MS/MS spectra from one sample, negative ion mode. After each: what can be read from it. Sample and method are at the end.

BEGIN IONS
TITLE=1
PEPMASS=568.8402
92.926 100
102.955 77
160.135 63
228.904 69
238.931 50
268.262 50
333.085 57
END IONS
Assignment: Likely inorganic or metal-containing ion. Estimated probability 0.65. Retention 16.5 min. Energy setting: 25.

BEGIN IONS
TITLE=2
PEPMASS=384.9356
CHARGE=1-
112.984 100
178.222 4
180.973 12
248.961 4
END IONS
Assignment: Likely salt cluster ion: C6O6F9Na2-. Estimated probability 0.96. Retention 16.5 min. Energy setting: 25.

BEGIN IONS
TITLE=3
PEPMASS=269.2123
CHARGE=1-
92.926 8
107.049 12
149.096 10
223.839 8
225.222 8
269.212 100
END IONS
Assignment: Ion formula C16H29O3-; adduct and structure open. This scan alone may not settle the call. Retention 16.5 min. Energy setting: 25.

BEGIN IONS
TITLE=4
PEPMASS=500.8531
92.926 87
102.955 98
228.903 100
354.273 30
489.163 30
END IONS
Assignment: Likely inorganic or metal-containing ion. Estimated probability 0.65. Retention 16.5 min. Energy setting: 25.

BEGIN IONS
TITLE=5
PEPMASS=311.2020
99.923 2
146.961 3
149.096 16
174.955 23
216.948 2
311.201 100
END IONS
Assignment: Tentative composition C21H27O2-. Retention 16.5 min. Energy setting: 25.

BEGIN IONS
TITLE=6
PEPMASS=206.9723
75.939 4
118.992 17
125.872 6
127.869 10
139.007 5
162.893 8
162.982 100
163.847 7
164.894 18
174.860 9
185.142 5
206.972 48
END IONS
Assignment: Likely inorganic or metal-containing ion. Estimated probability 0.80. Retention 16.5 min. Energy setting: 25.

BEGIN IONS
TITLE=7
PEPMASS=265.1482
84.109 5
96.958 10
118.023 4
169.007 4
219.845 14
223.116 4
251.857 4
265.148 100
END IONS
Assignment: Likely inorganic or metal-containing ion. This scan alone may not settle the call. Estimated probability 0.78. Retention 16.5 min. Energy setting: 25.

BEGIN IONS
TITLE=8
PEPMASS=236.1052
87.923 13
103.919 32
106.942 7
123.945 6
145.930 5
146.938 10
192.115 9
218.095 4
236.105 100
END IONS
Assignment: Likely inorganic or metal-containing ion. This scan alone may not settle the call. Estimated probability 0.78. The spectrum may be mixed. Retention 16.5 min. Energy setting: 25.

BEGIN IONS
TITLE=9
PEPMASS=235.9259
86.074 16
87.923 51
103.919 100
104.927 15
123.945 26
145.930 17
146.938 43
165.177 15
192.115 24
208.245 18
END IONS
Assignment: Likely inorganic or metal-containing ion. Estimated probability 0.80. Retention 16.5 min. Energy setting: 25.

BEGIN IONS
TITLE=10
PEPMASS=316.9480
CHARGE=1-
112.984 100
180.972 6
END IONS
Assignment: Likely inorganic or metal-containing ion. Estimated probability 0.65. Retention 16.5 min. Energy setting: 25.

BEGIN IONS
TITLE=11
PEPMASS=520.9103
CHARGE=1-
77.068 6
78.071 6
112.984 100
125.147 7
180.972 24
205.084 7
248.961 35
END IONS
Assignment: Likely inorganic or metal-containing ion. Estimated probability 0.80. Retention 16.5 min. Energy setting: 25.

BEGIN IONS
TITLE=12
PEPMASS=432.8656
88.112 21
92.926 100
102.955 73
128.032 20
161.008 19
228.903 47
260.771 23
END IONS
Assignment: Likely inorganic or metal-containing ion. Estimated probability 0.80. Retention 16.5 min. Energy setting: 25.

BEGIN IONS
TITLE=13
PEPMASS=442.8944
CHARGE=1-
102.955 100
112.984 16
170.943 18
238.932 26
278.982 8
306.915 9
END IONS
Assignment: Likely inorganic or metal-containing ion. Estimated probability 0.80. Retention 16.5 min. Energy setting: 25.

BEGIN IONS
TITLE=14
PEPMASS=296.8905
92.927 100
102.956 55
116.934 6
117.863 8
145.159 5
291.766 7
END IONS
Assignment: Likely salt cluster ion: C3H3O6Cl2Na4-. Estimated probability 0.94. Retention 16.5 min. Energy setting: 25.

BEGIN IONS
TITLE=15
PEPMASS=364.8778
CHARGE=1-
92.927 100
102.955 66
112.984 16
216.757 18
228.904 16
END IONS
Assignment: Likely inorganic or metal-containing ion. Estimated probability 0.80. Retention 16.5 min. Energy setting: 25.

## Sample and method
Source: Homo sapiens
Mass spectrometer: Thermo Q Exactive Orbitrap
Preparation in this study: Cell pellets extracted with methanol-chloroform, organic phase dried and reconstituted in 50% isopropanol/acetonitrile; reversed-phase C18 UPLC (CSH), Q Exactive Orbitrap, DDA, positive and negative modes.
Medium: DMEM with 10% fetal bovine serum
Genotype: STBD1 knockdown (shSTBD1)
Method: negative ion mode
Extract: methanol-chloroform lipid extraction
Material: renal cancer cells
Strain: RCC4
Title: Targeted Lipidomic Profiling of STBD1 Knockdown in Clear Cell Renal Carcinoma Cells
